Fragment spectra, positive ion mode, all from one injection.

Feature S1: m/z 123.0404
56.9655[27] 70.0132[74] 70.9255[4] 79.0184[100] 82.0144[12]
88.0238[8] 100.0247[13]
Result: Probably not a sample metabolite as such: magnesium adduct ion, MgC4H7N2O+. Confidence 0.75. Elutes at 13.2 min.

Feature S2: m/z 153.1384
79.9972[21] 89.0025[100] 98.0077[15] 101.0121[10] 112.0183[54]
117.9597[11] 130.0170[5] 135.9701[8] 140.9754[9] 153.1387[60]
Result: Ion formula probably C9H17N2+. Another ion of the same compound would help confirm this. Some main peaks are unassigned, so the spectrum may be mixed. Elutes at 13.2 min.

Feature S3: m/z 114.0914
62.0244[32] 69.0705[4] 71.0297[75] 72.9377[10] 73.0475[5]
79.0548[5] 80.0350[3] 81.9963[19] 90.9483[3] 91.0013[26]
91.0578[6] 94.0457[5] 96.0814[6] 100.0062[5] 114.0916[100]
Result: Ion formula probably C6H12NO+. May be an in-source fragment. Some main peaks are unassigned, so the spectrum may be mixed. Elutes at 13.1 min.

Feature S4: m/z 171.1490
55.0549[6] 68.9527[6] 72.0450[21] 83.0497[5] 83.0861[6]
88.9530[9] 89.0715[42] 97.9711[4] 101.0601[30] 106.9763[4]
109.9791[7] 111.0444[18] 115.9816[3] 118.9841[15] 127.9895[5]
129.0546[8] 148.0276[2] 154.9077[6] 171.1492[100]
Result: The ion is C9H19N2O+. A better scan would help confirm this. Elutes at 13.2 min.

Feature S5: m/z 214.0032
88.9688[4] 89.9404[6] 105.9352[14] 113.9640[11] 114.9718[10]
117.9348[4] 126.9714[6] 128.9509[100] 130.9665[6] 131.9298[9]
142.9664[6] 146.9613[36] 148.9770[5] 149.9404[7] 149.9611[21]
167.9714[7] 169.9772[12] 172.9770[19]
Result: Reads as inorganic or metal-containing ion. Confidence 0.80. Elutes at 13.3 min.

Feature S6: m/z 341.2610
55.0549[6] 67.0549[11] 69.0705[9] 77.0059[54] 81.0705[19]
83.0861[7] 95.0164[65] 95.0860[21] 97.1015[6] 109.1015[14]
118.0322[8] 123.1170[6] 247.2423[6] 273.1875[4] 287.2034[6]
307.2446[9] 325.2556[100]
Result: By mass alone: 123.1170 C9H15+, 109.1015 C8H13+, 97.1015 C7H13+, 95.0860 C7H11+, 83.0861 C6H11+, 81.0705 C6H9+, 69.0705 C5H9+, 67.0549 C5H7+, 55.0549 C4H7+. No formula scored well. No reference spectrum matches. Elutes at 13.2 min.

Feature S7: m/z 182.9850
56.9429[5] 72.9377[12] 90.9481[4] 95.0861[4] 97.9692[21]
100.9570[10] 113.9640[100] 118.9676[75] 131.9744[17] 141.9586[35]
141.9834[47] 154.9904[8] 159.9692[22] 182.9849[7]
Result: Probably not a sample metabolite as such: iron adduct ion, FeC5H7N2O2+. Confidence 0.93. Elutes at 13.2 min.

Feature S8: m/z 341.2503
67.0549[10] [C5H7+] 69.0706[4] [C5H9+] 77.0059[17] [C2H5OS+] 79.0547[5] [C6H7+] 81.0705[14] [C6H9+]
83.0860[4] [C6H11+] 93.0704[7] [C7H9+] 95.0164[20] [C2H7O2S+] 95.0860[15] [C7H11+] 107.0858[4] [C8H11+]
109.1015[7] [C8H13+] 121.1013[7] [C9H13+] 123.1170[3] [C9H15+] 133.0316[3] [C5H9O2S+] 135.1169[7] [C10H15+]
143.0518[4] 147.0472[7] [C6H11O2S+ (loss of C14H26)] 149.1324[4] [C11H17+ (loss of C9H20O2S)] 157.0679[4] [C8H13OS+ (loss of C12H24O)] 161.0628[6] [C7H13O2S+ (loss of C13H24)]
171.0837[3] [C9H15OS+ (loss of C11H22O)] 175.0783[4] [C8H15O2S+ (loss of C12H22)] 217.1255[3] [C11H21O2S+ (loss of C9H16)] 323.2399[68] 341.2503[100] [C20H37O2S+ (precursor)]
Result: Ion formula probably C20H37O2S+. A better scan would help confirm this. Confidence 0.72. Elutes at 13.3 min.

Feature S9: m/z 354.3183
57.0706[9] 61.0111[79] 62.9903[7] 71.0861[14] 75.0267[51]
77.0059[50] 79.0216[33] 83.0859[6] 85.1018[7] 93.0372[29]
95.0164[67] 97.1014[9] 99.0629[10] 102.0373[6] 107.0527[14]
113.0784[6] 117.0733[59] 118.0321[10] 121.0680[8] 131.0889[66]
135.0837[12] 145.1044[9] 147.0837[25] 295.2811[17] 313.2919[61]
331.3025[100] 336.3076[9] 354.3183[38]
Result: By mass alone: 97.1014 C7H13+, 85.1018 C6H13+, 83.0859 C6H11+, 71.0861 C5H11+, 57.0706 C4H9+. No formula scored well. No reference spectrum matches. Elutes at 13.3 min.

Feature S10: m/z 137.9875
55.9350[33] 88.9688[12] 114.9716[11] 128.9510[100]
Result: Reads as inorganic or metal-containing ion. Confidence 0.80. Elutes at 13.3 min.

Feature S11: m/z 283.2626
55.0549[5] [C4H7+] 57.0705[9] [C4H9+] 67.0549[11] [C5H7+] 69.0706[14] [C5H9+] 71.0499[6] [C4H7O+]
77.0057[4] 81.0704[19] [C6H9+] 83.0861[16] [C6H11+] 93.0702[4] [C7H9+ (loss of C11H26O2)] 95.0163[5]
95.0860[25] [C7H11+ (loss of C11H24O2)] 97.1016[10] [C7H13+ (loss of C11H22O2)] 107.0862[5] [C8H11+ (loss of C10H24O2)] 109.1016[14] [C8H13+ (loss of C10H22O2)] 111.1168[5] [C8H15+ (loss of C10H20O2)]
121.1013[7] [C9H13+ (loss of C9H22O2)] 123.1171[5] [C9H15+ (loss of C9H20O2)] 135.1168[9] [C10H15+ (loss of C8H20O2)] 190.8731[6] 208.8839[5]
213.8891[10] 218.8679[6] 231.8989[18] 236.8784[10] 241.8836[17]
247.2424[5] [C18H31+ (loss of 2 H2O)] 259.8938[16] 283.2630[100] [C18H35O2+ (precursor)]
Result: C18H35O2+; most likely C18H34O2 as [M+H]+. No structure assigned. Confidence 0.71. Elutes at 13.1 min.

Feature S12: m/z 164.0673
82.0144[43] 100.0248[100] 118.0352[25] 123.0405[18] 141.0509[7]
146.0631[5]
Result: Probably not a sample metabolite as such: magnesium adduct ion, MgC6H10N3O+. Confidence 0.56. Elutes at 13.2 min.

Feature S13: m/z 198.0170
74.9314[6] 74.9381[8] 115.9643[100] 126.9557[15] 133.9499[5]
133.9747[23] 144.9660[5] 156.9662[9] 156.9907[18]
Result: Reads as inorganic or metal-containing ion. Confidence 0.80. Elutes at 13.3 min.

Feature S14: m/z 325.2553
67.0549[12] [C5H7+] 69.0705[6] [C5H9+] 75.0266[6] [C3H7S+] 77.0059[67] [C2H5OS+] 81.0704[23] [C6H9+]
83.0862[5] [C6H11+] 95.0164[100] 95.0860[25] [C7H11+] 109.1016[14] [C8H13+] 117.0368[6] [C5H9OS+]
118.0320[12] 123.1170[8] [C9H15+] 131.0526[5] [C6H11OS+ (loss of C14H26)] 145.0681[4] [C7H13OS+ (loss of C13H24)] 159.0835[6] [C8H15OS+ (loss of C12H22)]
173.0995[4] [C9H17OS+ (loss of C11H20)] 247.2418[7] [C18H31+ (loss of C2H6OS)] 307.2444[11] 325.2552[91] [C20H37OS+ (precursor)]
Result: Ion formula probably C20H37OS+. Another ion of the same compound would help confirm this. Confidence 0.59. Elutes at 13.1 min.

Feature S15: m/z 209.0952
72.0450[54] [C3H6NO+ (loss of C4H11NO2S)] 84.9603[5] 96.9956[8] [CH5O3S+ (loss of C6H12N2)] 117.9597[8] 120.0478[30] [C4H10NOS+ (loss of C3H7NO2)]
138.0582[23] [C4H12NO2S+ (loss of C3H5NO)] 146.0631[5] [C6H12NOS+ (loss of CH5NO2)] 150.0218[4] [C4H8NO3S+ (loss of C3H9N)] 164.0736[9] [C6H14NO2S+ (loss of CH3NO)] 173.0741[57] [C7H13N2OS+ (loss of 2 H2O)]
181.1003[8] [C6H17N2O2S+ (loss of CO)] 191.0846[25] [C7H15N2O2S+ (loss of H2O)] 192.0686[100] [C7H14NO3S+ (loss of NH3)] 209.0952[81] [C7H17N2O3S+ (precursor)]
Result: Ion formula probably C7H17N2O3S+. The call may need more than this one scan. Confidence 0.84. Elutes at 13.3 min.

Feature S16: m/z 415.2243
67.0549[13] [C5H7+] 69.0706[9] [C5H9+] 81.0705[18] [C6H9+] 93.0704[17] [C7H9+] 95.0860[23] [C7H11+]
98.9847[19] [H4O4P+] 107.0860[13] [C8H11+] 109.1017[12] [C8H13+] 121.1015[22] [C9H13+] 123.1171[9] [C9H15+]
131.0856[15] [C10H11+] 135.1167[24] [C10H15+] 147.1174[11] [C11H15+] 149.1327[30] [C11H17+] 155.0103[71] [C3H8O5P+]
159.1169[13] [C12H15+] 161.1325[16] [C12H17+] 163.1479[14] [C12H19+] 173.1327[14] [C13H17+] 216.7770[23]
233.2273[9] [C17H29+ (loss of C4H7O6P)] 243.2105[37] [C18H27+ (loss of C3H9O6P)] 261.2212[100] [C18H29O+ (loss of C3H7O5P)] 333.2809[9] 351.2927[15]
362.8003[10] 365.2332[9] 415.2258[21] [C21H36O6P+ (precursor)]
Result: Ion formula probably C21H36O6P+. Another ion of the same compound would help confirm this. Confidence 0.76. Elutes at 13.2 min.

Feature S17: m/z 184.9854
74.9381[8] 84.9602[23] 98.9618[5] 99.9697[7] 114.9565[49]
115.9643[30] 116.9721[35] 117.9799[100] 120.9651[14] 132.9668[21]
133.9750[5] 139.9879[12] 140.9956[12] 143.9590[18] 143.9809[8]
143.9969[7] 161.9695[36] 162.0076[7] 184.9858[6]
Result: Reads as inorganic or metal-containing ion. Confidence 0.80. Elutes at 13.2 min.

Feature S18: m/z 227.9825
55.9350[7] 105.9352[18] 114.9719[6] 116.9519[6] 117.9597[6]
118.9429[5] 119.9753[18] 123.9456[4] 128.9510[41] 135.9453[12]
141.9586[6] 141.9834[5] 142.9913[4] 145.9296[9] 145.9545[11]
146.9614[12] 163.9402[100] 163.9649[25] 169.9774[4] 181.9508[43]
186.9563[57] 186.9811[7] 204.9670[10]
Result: Reads as inorganic or metal-containing ion. Confidence 0.80. Elutes at 13.2 min.

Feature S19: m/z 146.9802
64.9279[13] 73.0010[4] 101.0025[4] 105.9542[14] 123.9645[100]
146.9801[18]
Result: Probably not a sample metabolite as such: magnesium adduct ion, MgC2H4N2O2Cl+. Confidence 0.69. Elutes at 13.2 min.

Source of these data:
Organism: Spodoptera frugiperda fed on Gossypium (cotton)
Instrument: Q Exactive
Preparation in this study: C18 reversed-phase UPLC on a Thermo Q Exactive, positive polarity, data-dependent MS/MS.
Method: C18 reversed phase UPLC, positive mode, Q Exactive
Material: larval faeces
Study: Massive Cotton pos gutcontent faeces
Repository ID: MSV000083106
